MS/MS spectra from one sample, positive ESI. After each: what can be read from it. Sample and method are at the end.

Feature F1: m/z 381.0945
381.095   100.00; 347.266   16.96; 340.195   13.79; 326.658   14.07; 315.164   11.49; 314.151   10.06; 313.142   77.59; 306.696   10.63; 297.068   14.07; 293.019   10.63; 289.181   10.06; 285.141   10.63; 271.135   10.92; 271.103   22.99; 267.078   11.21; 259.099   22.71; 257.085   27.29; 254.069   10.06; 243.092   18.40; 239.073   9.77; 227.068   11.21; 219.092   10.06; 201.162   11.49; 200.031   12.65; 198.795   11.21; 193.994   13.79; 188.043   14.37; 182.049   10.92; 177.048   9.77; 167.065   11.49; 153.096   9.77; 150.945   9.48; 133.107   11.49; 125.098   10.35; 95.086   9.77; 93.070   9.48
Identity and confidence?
Tentative composition C19H18NaO7+. A better scan would help confirm this. Some main peaks are unassigned, so the spectrum may be mixed. RT 250 s.

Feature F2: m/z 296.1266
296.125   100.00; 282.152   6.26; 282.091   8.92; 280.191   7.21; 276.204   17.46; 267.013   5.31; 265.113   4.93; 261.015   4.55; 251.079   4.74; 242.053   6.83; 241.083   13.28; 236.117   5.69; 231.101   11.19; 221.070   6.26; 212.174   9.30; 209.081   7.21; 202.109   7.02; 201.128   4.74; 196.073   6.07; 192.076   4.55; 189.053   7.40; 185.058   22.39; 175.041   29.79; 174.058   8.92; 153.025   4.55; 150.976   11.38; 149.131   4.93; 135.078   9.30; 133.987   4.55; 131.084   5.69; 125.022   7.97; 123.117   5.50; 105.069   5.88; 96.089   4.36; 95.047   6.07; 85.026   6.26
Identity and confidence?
Tentative composition C16H19NNaO3+. Another ion of the same compound would help confirm this. RT 246 s.

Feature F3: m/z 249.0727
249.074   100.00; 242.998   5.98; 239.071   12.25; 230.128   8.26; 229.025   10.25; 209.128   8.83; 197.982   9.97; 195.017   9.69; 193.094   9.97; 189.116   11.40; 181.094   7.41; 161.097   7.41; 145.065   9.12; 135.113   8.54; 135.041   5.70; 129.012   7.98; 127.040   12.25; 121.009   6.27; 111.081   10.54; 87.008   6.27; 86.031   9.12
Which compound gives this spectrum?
Tentative composition C11H14NaO5+. A better scan would help confirm this. RT 243 s.

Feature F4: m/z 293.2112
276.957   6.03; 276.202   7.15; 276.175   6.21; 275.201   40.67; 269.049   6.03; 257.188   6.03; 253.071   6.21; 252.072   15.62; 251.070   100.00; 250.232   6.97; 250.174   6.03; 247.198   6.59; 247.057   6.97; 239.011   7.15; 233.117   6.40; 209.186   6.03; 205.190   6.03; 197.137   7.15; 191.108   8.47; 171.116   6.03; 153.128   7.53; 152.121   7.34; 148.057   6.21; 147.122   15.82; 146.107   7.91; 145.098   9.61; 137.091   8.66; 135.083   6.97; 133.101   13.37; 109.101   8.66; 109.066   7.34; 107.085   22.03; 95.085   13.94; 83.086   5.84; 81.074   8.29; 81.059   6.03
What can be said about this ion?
Composition C18H29O3+; not identified further. Some main peaks are unassigned, so the spectrum may be mixed. RT 252 s.

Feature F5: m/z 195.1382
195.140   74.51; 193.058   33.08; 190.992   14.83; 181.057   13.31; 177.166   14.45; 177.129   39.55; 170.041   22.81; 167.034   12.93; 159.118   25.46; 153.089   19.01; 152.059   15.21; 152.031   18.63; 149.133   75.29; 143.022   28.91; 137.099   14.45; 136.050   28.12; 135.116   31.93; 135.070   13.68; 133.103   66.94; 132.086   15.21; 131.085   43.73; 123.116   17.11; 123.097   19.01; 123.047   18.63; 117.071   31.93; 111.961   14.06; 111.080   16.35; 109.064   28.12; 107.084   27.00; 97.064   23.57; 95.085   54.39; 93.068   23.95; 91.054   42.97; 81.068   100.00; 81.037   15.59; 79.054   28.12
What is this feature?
Mass differences fit 2 H2O to 159.118, CH2O2 to 149.133, C2H4O2 to 135.116. Low-mass fragments fit 149.133 C11H17+, 123.116 C9H15+, 111.080 C7H11O+, 95.085 C7H11+, 91.054 C7H7+, 79.054 C6H7+. Possible markers: 91.054 (benzyl or tropylium). RT 251 s.

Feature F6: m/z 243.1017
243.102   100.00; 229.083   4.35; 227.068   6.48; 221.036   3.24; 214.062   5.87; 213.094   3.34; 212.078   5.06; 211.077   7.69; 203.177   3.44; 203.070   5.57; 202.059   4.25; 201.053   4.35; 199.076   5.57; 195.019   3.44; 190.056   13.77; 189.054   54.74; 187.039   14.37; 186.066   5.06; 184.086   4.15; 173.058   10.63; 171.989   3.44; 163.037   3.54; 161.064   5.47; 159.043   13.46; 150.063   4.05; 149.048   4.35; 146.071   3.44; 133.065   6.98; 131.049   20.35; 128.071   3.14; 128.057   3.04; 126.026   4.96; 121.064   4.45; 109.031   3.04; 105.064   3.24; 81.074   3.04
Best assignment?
Composition C15H15O3+; not identified further. RT 241 s.

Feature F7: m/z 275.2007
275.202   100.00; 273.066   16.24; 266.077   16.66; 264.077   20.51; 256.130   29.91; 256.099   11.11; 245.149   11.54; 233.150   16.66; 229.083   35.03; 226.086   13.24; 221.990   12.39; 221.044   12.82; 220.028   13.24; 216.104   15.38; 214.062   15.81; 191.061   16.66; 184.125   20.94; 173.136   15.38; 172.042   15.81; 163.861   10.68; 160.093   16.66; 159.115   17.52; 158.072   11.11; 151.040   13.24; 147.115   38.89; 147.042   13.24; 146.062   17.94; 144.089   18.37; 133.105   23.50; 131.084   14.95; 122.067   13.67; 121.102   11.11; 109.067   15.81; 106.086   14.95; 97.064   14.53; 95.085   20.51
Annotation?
Tentative composition C18H27O2+. Some main peaks are unassigned, so the spectrum may be mixed. RT 252 s.

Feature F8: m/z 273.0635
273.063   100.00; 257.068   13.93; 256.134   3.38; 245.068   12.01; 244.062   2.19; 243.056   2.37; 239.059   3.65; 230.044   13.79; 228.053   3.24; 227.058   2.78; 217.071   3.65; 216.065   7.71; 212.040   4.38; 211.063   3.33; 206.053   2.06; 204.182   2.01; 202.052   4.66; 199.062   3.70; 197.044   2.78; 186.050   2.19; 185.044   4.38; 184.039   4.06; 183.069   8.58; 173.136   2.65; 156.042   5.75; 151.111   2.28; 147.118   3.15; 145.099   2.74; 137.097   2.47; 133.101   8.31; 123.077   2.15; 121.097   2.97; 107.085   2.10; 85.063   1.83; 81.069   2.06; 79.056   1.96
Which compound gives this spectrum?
Tentative composition C15H10N2NaO2+. RT 250 s.

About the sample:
Sample origin: Citrus sinensis
Acquired on: maXis 4G
Preparation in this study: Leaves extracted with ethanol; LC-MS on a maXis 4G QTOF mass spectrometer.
Material: leaf
Method: maXis 4G LC-MS
Extract: ethanol
Data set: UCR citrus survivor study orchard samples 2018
